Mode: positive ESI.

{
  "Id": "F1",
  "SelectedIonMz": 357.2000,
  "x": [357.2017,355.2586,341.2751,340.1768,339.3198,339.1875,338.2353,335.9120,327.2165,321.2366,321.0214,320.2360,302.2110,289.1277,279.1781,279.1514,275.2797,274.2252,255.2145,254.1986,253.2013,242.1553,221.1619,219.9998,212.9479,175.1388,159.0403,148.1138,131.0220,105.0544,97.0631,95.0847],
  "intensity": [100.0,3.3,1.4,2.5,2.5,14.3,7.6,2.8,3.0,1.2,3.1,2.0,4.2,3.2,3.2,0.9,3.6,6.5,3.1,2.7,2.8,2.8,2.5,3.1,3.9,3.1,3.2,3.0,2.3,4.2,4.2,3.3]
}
Ion formula probably C20H30NaO4+. This scan alone may not settle the call. Retention time: 5.2 min.

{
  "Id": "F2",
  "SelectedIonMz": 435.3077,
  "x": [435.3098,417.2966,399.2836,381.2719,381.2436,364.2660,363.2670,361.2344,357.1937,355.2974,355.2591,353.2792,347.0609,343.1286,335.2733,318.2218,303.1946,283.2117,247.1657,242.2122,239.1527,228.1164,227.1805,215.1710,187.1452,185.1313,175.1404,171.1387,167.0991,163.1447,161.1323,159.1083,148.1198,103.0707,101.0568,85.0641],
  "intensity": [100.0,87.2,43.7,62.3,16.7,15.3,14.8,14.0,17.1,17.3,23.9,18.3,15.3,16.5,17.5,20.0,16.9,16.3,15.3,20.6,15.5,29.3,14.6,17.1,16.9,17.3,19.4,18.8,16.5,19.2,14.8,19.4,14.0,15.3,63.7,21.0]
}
The ion is C26H43O5+. This scan alone may not settle the call. Retention time: 5.1 min.

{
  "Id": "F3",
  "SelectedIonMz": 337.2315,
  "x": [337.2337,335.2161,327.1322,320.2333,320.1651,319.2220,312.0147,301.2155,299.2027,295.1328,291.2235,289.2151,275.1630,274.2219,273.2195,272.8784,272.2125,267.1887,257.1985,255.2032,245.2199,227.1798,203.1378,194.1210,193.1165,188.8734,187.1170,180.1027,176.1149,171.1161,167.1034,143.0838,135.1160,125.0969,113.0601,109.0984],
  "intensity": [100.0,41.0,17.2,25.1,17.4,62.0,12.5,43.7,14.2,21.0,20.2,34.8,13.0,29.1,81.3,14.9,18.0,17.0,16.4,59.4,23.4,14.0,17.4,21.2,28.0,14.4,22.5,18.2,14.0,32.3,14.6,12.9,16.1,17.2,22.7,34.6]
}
Ion formula probably C20H31O4+. The selected precursor is its M+2 isotope peak. Retention time: 5.3 min.

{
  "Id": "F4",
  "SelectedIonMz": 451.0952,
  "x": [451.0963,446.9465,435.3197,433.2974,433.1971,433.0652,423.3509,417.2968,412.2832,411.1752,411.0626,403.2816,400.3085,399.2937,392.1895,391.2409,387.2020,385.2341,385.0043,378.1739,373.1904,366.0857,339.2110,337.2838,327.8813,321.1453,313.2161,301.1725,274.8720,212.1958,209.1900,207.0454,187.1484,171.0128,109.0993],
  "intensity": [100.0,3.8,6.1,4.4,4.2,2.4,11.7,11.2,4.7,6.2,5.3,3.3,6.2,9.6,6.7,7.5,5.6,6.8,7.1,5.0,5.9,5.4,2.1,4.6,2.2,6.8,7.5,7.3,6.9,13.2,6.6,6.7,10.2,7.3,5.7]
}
Ion formula probably C22H20NaO9+. Another ion of the same compound would help confirm this. Retention time: 5.1 min.

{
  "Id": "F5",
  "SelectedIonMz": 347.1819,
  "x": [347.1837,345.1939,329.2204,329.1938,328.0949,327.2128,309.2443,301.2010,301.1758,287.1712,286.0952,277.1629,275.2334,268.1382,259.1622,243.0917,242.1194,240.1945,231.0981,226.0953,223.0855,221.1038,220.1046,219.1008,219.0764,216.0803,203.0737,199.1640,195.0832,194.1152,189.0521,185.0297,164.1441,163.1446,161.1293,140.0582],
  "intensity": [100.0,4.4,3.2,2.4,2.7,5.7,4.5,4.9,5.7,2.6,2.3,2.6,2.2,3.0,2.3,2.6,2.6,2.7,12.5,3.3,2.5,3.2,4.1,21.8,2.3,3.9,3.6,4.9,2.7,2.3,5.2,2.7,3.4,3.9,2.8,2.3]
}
The ion is C20H27O5+. This scan alone may not settle the call. Retention time: 5.1 min.

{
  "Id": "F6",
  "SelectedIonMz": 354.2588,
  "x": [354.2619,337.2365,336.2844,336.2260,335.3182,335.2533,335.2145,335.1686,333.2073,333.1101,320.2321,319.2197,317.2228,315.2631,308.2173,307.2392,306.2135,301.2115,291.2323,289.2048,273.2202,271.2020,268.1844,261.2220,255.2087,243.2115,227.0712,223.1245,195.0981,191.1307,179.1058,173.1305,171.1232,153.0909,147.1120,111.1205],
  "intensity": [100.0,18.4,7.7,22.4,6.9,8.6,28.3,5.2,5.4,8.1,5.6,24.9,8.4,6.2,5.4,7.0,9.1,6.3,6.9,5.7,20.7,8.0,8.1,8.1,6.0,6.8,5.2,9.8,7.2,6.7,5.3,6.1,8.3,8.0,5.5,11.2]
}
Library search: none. No confident formula. Mass differences fit H2O + NH3 to 319.2197, C2H6O to 308.2173. Retention time: 5.4 min.

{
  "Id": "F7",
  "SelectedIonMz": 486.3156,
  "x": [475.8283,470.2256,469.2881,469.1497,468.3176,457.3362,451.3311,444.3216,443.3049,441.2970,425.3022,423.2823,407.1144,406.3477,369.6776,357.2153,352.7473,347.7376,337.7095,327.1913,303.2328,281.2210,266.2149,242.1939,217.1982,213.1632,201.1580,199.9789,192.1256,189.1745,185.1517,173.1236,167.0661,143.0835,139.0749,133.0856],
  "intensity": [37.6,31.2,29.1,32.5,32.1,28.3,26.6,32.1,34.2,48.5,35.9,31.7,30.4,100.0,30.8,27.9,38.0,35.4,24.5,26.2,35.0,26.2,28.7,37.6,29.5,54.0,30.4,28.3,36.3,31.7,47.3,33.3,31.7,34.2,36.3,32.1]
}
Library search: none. No confident formula. Mass differences fit NH3 to 469.2881, CH3NO to 441.2970, HPO3 to 406.3477. Retention time: 5.3 min.

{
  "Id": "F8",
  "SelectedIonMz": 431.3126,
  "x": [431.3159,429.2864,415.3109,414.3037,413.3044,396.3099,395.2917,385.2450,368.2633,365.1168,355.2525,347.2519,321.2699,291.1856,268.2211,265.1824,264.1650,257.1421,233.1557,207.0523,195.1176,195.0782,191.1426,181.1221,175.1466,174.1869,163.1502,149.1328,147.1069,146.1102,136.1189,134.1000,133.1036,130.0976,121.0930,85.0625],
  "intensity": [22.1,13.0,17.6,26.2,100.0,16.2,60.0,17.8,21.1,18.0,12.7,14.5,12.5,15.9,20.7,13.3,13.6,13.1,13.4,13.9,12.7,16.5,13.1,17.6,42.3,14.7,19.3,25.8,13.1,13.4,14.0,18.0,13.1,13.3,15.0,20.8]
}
Ion formula probably C27H43O4+. Some main peaks are unassigned, so the spectrum may be mixed. Retention time: 5.4 min.

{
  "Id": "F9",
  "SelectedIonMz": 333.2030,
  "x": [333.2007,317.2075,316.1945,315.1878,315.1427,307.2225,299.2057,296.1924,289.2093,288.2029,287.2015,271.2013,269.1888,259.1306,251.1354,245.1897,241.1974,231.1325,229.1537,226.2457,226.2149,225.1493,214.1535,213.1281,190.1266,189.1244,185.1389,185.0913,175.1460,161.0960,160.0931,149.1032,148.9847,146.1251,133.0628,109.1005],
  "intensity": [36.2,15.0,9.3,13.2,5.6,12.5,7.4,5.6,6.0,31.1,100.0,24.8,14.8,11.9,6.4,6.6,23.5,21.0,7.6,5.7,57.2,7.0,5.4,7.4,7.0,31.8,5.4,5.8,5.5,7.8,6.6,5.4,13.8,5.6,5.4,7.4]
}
Ion formula probably C20H29O4+. Retention time: 5.4 min.

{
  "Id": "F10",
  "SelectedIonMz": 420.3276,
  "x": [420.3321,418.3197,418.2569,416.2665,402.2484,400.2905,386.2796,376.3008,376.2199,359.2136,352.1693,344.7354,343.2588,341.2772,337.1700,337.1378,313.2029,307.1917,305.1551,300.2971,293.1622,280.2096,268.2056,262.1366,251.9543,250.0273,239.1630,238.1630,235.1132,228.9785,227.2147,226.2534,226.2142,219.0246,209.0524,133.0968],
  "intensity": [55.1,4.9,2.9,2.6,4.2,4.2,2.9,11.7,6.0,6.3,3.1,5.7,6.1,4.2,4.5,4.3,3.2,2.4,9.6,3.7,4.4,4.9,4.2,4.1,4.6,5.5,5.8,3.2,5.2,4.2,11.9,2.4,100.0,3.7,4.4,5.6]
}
Tentatively CCCCCCCCCCCC(=O)NCCOCCOCCOCCOCCO or a related isomer (C22H45NO6, [M+H]+). This scan alone may not settle the call. Retention time: 5.4 min.
Candidates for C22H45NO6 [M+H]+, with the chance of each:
CCCCCCCCCCCC(=O)NCCOCCOCCOCCOCCO 56%
other 44%
Assigned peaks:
420.3321 C22H46NO6+ precursor
376.3008 C20H42NO5+
280.2096 C13H30NO5+
226.2142 C14H28NO+

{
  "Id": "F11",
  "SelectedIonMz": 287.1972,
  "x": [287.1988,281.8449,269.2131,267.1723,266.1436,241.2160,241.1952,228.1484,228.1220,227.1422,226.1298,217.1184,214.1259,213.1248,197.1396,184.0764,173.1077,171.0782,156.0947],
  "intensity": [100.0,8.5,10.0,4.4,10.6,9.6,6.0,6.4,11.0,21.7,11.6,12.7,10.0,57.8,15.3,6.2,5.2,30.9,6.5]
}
Ion formula probably C19H27O2+. Possibly formed in the source. Retention time: 5.4 min.
Assigned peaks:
287.1988 C19H27O2+ precursor
241.1952 C18H25+
227.1422 C16H19O+
213.1248 C15H17O+
171.0782 C12H11O+

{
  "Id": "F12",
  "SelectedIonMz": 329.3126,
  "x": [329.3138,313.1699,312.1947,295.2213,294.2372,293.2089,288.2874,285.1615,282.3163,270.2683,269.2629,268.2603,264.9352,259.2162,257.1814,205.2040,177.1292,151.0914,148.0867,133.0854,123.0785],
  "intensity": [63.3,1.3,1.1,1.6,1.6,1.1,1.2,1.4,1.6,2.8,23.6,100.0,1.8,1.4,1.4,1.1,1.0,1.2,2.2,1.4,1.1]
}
Likely formula C19H40N2O2 ([M+H]+, ion C19H41N2O2+). This scan alone may not settle the call. Retention time: 5.3 min.
Candidates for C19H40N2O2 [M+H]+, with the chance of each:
N,N-dimethyl-3-(tetradecanoylamino)propan-1-amine oxide, CCCCCCCCCCCCCC(=O)NCCC[N+](C)(C)[O-] 42%
other 58%
Assigned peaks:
329.3138 C19H41N2O2+ precursor
268.2603 C17H34NO+

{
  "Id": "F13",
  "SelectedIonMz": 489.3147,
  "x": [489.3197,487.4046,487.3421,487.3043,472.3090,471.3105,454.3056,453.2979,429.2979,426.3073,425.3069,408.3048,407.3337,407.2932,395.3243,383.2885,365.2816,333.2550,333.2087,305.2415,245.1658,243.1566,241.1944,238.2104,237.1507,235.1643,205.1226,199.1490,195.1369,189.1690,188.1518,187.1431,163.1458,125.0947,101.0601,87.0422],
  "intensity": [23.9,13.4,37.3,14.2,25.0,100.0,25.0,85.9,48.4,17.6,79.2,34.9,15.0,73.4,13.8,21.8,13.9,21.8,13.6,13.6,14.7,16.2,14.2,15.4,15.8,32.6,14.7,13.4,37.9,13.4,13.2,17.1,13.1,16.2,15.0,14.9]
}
Ion formula probably C29H45O6+. This scan alone may not settle the call. Retention time: 5.3 min.
Assigned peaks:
489.3197 C29H45O6+ precursor
471.3105 C29H43O5+
453.2979 C29H41O4+
429.2979 C27H41O4+
425.3069 C28H41O3+
407.2932 C28H39O2+
365.2816 C26H37O+
333.2087 C20H29O4+
243.1566 C13H23O4+
241.1944 C18H25+
237.1507 C14H21O3+
205.1226 C13H17O2+
199.1490 C15H19+
195.1369 C12H19O2+
125.0947 C8H13O+
101.0601 C5H9O2+
87.0422 C4H7O2+

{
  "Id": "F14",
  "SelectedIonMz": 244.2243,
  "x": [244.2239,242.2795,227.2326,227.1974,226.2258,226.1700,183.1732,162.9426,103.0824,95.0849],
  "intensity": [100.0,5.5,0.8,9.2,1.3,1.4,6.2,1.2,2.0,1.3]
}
The ion is C14H30NO2+. This scan alone may not settle the call. Retention time: 5.3 min.

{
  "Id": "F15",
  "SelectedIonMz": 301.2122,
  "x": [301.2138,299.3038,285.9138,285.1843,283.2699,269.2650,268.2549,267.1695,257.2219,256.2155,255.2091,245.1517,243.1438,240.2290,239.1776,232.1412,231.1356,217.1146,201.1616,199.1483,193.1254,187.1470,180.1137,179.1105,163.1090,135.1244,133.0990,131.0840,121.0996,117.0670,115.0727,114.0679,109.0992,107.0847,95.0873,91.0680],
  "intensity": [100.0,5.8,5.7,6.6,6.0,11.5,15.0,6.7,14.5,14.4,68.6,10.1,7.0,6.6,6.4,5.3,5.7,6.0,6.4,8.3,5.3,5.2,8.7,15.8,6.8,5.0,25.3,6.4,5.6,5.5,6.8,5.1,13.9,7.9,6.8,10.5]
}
The ion is C20H29O2+. This scan alone may not settle the call. Retention time: 5.3 min.
Assigned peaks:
301.2138 C20H29O2+ precursor
285.1843 C19H25O2+
255.2091 C19H27+
245.1517 C16H21O2+
239.1776 C18H23+
231.1356 C15H19O2+
201.1616 C15H21+
199.1483 C15H19+
187.1470 C14H19+
131.0840 C10H11+
121.0996 C9H13+
109.0992 C8H13+
107.0847 C8H11+
95.0873 C7H11+

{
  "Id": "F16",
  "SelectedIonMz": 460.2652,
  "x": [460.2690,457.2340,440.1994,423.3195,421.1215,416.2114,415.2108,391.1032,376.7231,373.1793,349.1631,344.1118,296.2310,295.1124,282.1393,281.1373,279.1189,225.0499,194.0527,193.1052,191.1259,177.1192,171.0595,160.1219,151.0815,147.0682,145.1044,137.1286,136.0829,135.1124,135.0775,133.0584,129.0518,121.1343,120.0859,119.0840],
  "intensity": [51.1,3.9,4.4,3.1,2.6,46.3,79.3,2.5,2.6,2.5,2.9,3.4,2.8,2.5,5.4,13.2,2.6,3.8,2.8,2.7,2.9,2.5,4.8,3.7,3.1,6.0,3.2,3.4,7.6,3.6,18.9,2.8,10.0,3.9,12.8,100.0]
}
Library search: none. Formula candidates: C21H38N3O8+ (78% of fragment height). Mass differences fit C2H7N to 415.2108. Retention time: 5.2 min.

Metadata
Species: Homo sapiens
Acquired on: maXis
Preparation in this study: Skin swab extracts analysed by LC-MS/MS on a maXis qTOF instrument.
Material: skin swab extract
Project: skin swabs
Accession: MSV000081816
